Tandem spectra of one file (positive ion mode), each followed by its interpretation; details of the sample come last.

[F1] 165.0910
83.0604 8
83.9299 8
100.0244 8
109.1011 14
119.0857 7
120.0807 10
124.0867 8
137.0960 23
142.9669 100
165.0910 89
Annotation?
Neutral losses: CO to 137.0960. Fragments with one fitting formula: 137.0960 C9H13O+, 124.0867 C6H10N3+, 120.0807 C8H10N+, 119.0857 C9H11+, 109.1011 C8H13+. RT = 4.6 min

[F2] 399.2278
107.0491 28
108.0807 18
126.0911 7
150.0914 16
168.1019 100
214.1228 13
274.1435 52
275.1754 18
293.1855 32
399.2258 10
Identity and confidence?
Ion C23H31N2O4+, likely [M+H]+ of C23H30N2O4; structure open. RT = 4.6 min.
Peak formulas, by exact mass: 107.0491 = C7H7O+ | 108.0807 = C7H10N+ | 126.0911 = C7H12NO+ | 150.0914 = C9H12NO+ | 168.1019 = C9H14NO2+ | 214.1228 = C14H16NO+ | 274.1435 = C16H20NO3+ | 275.1754 = C16H23N2O2+ | 293.1855 = C16H25N2O3+ | 399.2258 = C23H31N2O4+ (precursor)

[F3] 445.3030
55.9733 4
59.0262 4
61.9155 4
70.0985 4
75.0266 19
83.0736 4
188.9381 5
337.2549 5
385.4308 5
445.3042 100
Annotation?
Tentative composition C24H42N2NaO4+. This scan alone may not settle the call. RT = 4.9 min

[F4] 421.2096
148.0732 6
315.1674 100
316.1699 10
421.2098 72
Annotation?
Ion C23H30N2NaO4+, likely [M+Na]+ of C23H30N2O4; structure open. RT = 4.6 min.
Peak formulas, by exact mass: 148.0732 = C7H11NNaO+ | 315.1674 = C16H24N2NaO3+ | 421.2098 = C23H30N2NaO4+ (precursor)

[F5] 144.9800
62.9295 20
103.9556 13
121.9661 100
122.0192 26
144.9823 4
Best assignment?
Likely inorganic or metal-containing ion. RT = 4.7 min

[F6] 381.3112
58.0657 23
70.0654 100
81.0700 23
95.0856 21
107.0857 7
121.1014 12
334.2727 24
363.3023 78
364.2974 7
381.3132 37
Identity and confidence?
Ion C22H41N2O3+, likely [M+H]+ of C22H40N2O3; structure open. RT = 4.6 min.
Peak formulas, by exact mass: 58.0657 = C3H8N+ | 70.0654 = C4H8N+ | 81.0700 = C6H9+ | 95.0856 = C7H11+ | 107.0857 = C8H11+ | 121.1014 = C9H13+ | 381.3132 = C22H41N2O3+ (precursor)

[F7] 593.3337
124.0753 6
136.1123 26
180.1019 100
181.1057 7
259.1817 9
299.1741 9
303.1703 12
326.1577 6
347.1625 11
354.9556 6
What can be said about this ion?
Tentatively Urobilinogen, CCC1=C(C)C(Cc2[nH]c(Cc3[nH]c(CC4NC(=O)C(C)=C4CC)c(C)c3CCC(=O)O)c(CCC(=O)O)c2C)NC1=O (C33H44N4O6, [M+H]+). RT = 5.0 min.
Peak formulas, by exact mass: 124.0753 = C7H10NO+ | 136.1123 = C9H14N+ | 180.1019 = C10H14NO2+ | 303.1703 = C17H23N2O3+ | 347.1625 = C21H21N3O2+•
Candidates for C33H44N4O6 [M+H]+, with the chance of each: Urobilinogen, CCC1=C(C)C(Cc2[nH]c(Cc3[nH]c(CC4NC(=O)C(C)=C4CC)c(C)c3CCC(=O)O)c(CCC(=O)O)c2C)NC1=O, p=0.60 | CCC1=C(C)C(Cc2[nH]c(Cc3[nH]c(CC4NC(=O)C(CC)=C4C)c(C)c3CCC(=O)O)c(CCC(=O)O)c2C)NC1=O, p=0.08 | none of these, p=0.32

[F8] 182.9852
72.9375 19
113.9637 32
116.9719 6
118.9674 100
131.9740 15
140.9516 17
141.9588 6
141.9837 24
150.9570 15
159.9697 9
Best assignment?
Likely inorganic or metal-containing ion. RT = 4.8 min

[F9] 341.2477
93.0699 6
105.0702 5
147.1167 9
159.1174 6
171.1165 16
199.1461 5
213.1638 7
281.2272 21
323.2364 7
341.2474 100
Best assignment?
The ion is C23H33O2+. This scan alone may not settle the call. RT = 4.6 min.
Peak formulas, by exact mass: 93.0699 = C7H9+ | 105.0702 = C8H9+ | 147.1167 = C11H15+ | 159.1174 = C12H15+ | 171.1165 = C13H15+ | 213.1638 = C16H21+ | 281.2272 = C21H29+ (loss of C2H4O2) | 323.2364 = C23H31O+ (loss of H2O) | 341.2474 = C23H33O2+ (precursor)

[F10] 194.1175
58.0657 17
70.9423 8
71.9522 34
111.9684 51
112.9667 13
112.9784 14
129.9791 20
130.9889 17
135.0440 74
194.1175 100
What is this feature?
Ion C11H16NO2+, likely [M]+ of C11H16NO2; structure open. RT = 4.8 min

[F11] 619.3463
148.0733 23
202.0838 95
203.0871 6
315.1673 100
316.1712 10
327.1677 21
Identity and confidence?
Likely Stercobilinogen, CCC1C(=O)NC(Cc2[nH]c(Cc3[nH]c(CC4NC(=O)C(C)C4CC)c(C)c3CCC(=O)O)c(CCC(=O)O)c2C)C1C (C33H48N4O6, [M+Na]+). RT = 5.1 min.
Peak formulas, by exact mass: 148.0733 = C7H11NNaO+ | 202.0838 = C10H13NNaO2+ | 327.1677 = C17H24N2NaO3+
Candidates for C33H48N4O6 [M+Na]+, with the chance of each: Stercobilinogen, CCC1C(=O)NC(Cc2[nH]c(Cc3[nH]c(CC4NC(=O)C(C)C4CC)c(C)c3CCC(=O)O)c(CCC(=O)O)c2C)C1C, p=0.77 | none of these, p=0.23

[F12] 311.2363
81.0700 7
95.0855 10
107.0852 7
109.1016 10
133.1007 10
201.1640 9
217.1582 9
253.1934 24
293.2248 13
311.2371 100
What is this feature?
The ion is C22H31O+. RT = 4.5 min.
Peak formulas, by exact mass: 81.0700 = C6H9+ | 95.0855 = C7H11+ | 107.0852 = C8H11+ | 109.1016 = C8H13+ | 133.1007 = C10H13+ | 201.1640 = C15H21+ | 217.1582 = C15H21O+ (loss of C7H10) | 311.2371 = C22H31O+ (precursor)
Candidates for C22H32O2 [M+H-H2O]+, with the chance of each: CC(C=O)C1CCC2C3=CC=C4CC(O)CCC4(C)C3CCC21C, p=0.29 | CC#CC1(O)CCC2C3CCC4CC(=O)CCC4(C)C3CCC21C, p=0.03 | none of these, p=0.68

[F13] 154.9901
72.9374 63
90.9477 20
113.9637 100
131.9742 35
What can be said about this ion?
Likely inorganic or metal-containing ion. RT = 5.0 min

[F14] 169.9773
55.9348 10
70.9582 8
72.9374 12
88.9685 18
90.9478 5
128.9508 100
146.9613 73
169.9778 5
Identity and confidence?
Likely inorganic or metal-containing ion. RT = 4.8 min

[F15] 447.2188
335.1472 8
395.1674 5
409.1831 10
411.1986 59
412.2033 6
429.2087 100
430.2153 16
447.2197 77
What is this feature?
Neutral losses: H2O to 429.2087, 2 H2O to 411.1986. RT = 5.1 min

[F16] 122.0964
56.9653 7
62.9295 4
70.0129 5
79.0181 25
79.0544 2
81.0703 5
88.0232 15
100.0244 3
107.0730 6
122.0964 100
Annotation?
Ion C8H12N+, likely [M+H]+ of C8H11N; structure open. RT = 4.6 min

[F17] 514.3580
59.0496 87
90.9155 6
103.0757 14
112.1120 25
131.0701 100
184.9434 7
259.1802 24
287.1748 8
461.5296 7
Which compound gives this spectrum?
Tentative composition C24H52NO10+. RT = 4.7 min.
Peak formulas, by exact mass: 59.0496 = C3H7O+ | 103.0757 = C5H11O2+ | 131.0701 = C6H11O3+

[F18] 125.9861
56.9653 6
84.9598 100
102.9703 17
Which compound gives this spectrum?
Reads as calcium adduct ion (CaC3H4NO2+). RT = 4.7 min

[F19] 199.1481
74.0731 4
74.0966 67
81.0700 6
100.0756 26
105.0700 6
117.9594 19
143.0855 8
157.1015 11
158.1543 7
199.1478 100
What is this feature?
Tentative composition C15H19+. May be an in-source fragment. RT = 4.7 min

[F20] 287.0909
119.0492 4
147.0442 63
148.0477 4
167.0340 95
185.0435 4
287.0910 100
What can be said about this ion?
Likely Sakuranetin, COc1cc(O)c2c(c1)OC(c1ccc(O)cc1)CC2=O (C16H14O5, [M+H]+). RT = 5.0 min.
Peak formulas, by exact mass: 119.0492 = C8H7O+ | 147.0442 = C9H7O2+ | 167.0340 = C8H7O4+ | 185.0435 = C8H9O5+ | 287.0910 = C16H15O5+ (precursor)
Candidates for C16H14O5 [M+H]+, with the chance of each: Sakuranetin, COc1cc(O)c2c(c1)OC(c1ccc(O)cc1)CC2=O, p=0.74 | none of these, p=0.26

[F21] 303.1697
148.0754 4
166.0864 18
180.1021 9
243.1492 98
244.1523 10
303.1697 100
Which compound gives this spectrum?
[M+H]+ of C17H22N2O3; a weak lead is CCC1=C(C)C(=O)NC1=Cc1[nH]c(C)c(CCC(=O)O)c1C or something close to it. RT = 4.6 min.
Peak formulas, by exact mass: 148.0754 = C9H10NO+ | 166.0864 = C9H12NO2+ | 180.1021 = C10H14NO2+ | 243.1492 = C15H19N2O+ (loss of C2H4O2) | 303.1697 = C17H23N2O3+ (precursor)
Candidates for C17H22N2O3 [M+H]+, with the chance of each: CCC1=C(C)C(=O)NC1=Cc1[nH]c(C)c(CCC(=O)O)c1C, p=0.29 | CCC1=C(CC)C(=Cc2[nH]cc(CCC(=O)O)c2C)NC1=O, p=0.05 | CCC1=C(C)C(=O)NC1=Cc1cc(C)c(CCCC(=O)O)[nH]1, p=0.04 | none of these, p=0.62

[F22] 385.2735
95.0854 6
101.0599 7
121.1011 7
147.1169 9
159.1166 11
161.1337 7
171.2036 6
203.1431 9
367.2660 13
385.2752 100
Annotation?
The ion is C25H37O3+. RT = 4.7 min.
Peak formulas, by exact mass: 95.0854 = C7H11+ | 101.0599 = C5H9O2+ | 121.1011 = C9H13+ | 147.1169 = C11H15+ | 159.1166 = C12H15+ | 203.1431 = C14H19O+ | 385.2752 = C25H37O3+ (precursor)
Candidates for C25H36O3 [M+H]+, with the chance of each: Ophiobolin X, CC(C)=CC=CC(C)C1CCC2(C)CC3C4C(=CCC12)C(=O)OC4CC3(C)O, p=0.11 | Variecolactone, C=C(C)C1CCC2(C)CCC3(C)CC4C(C)CC5(O)OC(=O)C(=CCC3C12)C45, p=0.09 | CC(C)=CCCC(C)C1=CCC2(C)CC3C(C(=O)CC3(C)O)C(C=O)=CCC12, p=0.06 | none of these, p=0.74

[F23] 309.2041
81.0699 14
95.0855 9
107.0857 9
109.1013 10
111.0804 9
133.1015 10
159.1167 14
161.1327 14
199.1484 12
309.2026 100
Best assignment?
Tentative composition C16H30NaO4+. This scan alone may not settle the call. RT = 4.7 min.
Peak formulas, by exact mass: 81.0699 = C6H9+ | 95.0855 = C7H11+ | 107.0857 = C8H11+ | 109.1013 = C8H13+ | 111.0804 = C7H11O+ | 133.1015 = C10H13+ | 159.1167 = C12H15+ | 161.1327 = C12H17+ | 199.1484 = C15H19+ | 309.2026 = C16H30NaO4+ (precursor)

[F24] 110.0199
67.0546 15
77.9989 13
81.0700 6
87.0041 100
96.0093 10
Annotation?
Reads as magnesium adduct ion (MgC2H4N3O+). This scan alone may not settle the call. RT = 5.1 min

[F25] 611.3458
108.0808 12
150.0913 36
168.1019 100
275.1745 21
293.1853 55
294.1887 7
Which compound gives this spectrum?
Tentative composition C33H47N4O7+. Class: Tetrapyrroles and derivatives. RT = 4.5 min.
Peak formulas, by exact mass: 108.0808 = C7H10N+ | 150.0913 = C9H12NO+ | 168.1019 = C9H14NO2+ | 275.1745 = C16H23N2O2+ | 293.1853 = C16H25N2O3+

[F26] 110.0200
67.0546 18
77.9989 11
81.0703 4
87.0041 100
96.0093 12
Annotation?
Reads as magnesium adduct ion (MgC2H4N3O+). This scan alone may not settle the call. RT = 4.5 min

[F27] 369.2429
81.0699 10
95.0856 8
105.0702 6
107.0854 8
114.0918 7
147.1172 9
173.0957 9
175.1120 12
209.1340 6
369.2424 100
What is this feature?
Tentative composition C24H33O3+. RT = 4.8 min.
Peak formulas, by exact mass: 81.0699 = C6H9+ | 95.0856 = C7H11+ | 105.0702 = C8H9+ | 107.0854 = C8H11+ | 147.1172 = C11H15+ | 173.0957 = C12H13O+ | 175.1120 = C12H15O+ | 369.2424 = C24H33O3+ (precursor)

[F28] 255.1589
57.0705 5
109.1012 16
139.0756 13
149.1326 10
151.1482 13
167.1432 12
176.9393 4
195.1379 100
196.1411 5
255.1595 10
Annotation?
Ion C14H23O4+, likely [M+H]+ of C14H22O4; structure open. RT = 4.8 min.
Peak formulas, by exact mass: 57.0705 = C4H9+ | 109.1012 = C8H13+ | 139.0756 = C8H11O2+ | 149.1326 = C11H17+ | 151.1482 = C11H19+ | 167.1432 = C11H19O+ (loss of C3H4O3) | 195.1379 = C12H19O2+ (loss of C2H4O2) | 255.1595 = C14H23O4+ (precursor)

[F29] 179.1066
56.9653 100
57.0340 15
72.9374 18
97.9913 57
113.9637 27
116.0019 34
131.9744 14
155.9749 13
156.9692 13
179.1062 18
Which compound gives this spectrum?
The ion is C11H15O2+. This scan alone may not settle the call. Much of the strong signal is not assigned to this ion. RT = 5.1 min

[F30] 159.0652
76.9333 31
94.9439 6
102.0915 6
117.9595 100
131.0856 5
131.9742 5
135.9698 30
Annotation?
Likely inorganic or metal-containing ion. RT = 4.8 min

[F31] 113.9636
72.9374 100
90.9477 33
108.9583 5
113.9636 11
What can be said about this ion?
Reads as iron adduct ion (FeC2H4NO+). RT = 5.1 min

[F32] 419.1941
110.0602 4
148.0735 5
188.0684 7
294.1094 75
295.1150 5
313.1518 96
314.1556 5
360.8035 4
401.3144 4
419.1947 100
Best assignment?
Tentative composition C23H28N2NaO4+. RT = 4.5 min.
Peak formulas, by exact mass: 110.0602 = C6H8NO+ | 148.0735 = C7H11NNaO+ | 188.0684 = C9H11NNaO2+ | 294.1094 = C16H17NNaO3+ | 313.1518 = C16H22N2NaO3+ | 419.1947 = C23H28N2NaO4+ (precursor)

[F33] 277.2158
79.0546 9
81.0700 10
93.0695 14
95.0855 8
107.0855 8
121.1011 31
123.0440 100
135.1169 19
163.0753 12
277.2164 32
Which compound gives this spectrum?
The ion is C18H29O2+. This scan alone may not settle the call. RT = 5.1 min.
Peak formulas, by exact mass: 79.0546 = C6H7+ | 81.0700 = C6H9+ | 93.0695 = C7H9+ | 95.0855 = C7H11+ | 107.0855 = C8H11+ | 121.1011 = C9H13+ | 123.0440 = C7H7O2+ | 135.1169 = C10H15+ | 163.0753 = C10H11O2+ | 277.2164 = C18H29O2+ (precursor)

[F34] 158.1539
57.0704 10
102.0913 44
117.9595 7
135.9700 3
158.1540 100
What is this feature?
Ion C9H20NO+, likely [M+H]+ of C9H19NO; structure open. This scan alone may not settle the call. RT = 4.6 min.
Peak formulas, by exact mass: 57.0704 = C4H9+ | 102.0913 = C5H12NO+ (loss of C4H8) | 158.1540 = C9H20NO+ (precursor)

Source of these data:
Organism or sample type: Rattus
Instrument: Q Exactive
Preparation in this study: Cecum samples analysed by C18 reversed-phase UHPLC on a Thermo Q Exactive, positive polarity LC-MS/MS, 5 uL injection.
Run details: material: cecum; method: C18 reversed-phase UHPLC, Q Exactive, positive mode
Title: SEED - Rat Cecum
Tags: SEED, CMI, rat, cecum
Accession: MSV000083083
